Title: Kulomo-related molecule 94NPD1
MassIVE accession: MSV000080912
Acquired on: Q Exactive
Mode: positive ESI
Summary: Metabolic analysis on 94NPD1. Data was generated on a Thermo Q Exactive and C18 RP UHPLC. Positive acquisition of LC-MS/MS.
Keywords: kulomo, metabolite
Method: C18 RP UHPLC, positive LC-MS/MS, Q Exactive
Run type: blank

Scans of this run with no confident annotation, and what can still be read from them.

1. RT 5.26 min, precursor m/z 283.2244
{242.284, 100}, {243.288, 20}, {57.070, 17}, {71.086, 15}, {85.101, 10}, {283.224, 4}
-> Fragments with one fitting formula: 85.101 C6H13+, 71.086 C5H11+, 57.070 C4H9+.

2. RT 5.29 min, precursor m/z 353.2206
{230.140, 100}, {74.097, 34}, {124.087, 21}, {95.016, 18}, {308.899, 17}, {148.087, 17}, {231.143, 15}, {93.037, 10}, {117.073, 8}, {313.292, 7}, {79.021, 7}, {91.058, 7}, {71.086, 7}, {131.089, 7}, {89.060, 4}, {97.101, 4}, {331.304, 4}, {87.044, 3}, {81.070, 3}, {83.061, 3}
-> Likely magnesium adduct ion: MgC13H35N3O4S+. This scan alone may not settle the call.

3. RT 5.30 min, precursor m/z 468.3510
{89.060, 100} <C4H9O2+>, {73.029, 88} <C3H5O2+>, {133.086, 64} <C6H13O3+>, {85.101, 61} <C6H13+>, {71.086, 54} <C5H11+>, {57.070, 47} <C4H9+>, {423.334, 24} <C22H47O7+>, {177.113, 24} <C8H17O4+>, {283.175, 24} <C12H27O7+>, {227.176, 15}, {87.044, 14} <C4H7O2+>, {447.345, 14}, {453.343, 12}, {468.357, 6} <C23H50NO8+ (precursor)>, {101.071, 6}, {83.086, 6} <C6H11+>, {209.166, 6}, {134.089, 5}, {284.178, 5}, {424.333, 5}, {86.105, 5}, {273.240, 5} <C16H33O3+>
-> C23H50NO8+; most likely C23H46O8 as [M+NH4]+. No structure assigned.
Chance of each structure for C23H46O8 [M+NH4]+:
  0.19 CCCCCCCCCCOCCOCCOCCOCCOCCOCCOC=O (in silico)
  0.81 not listed
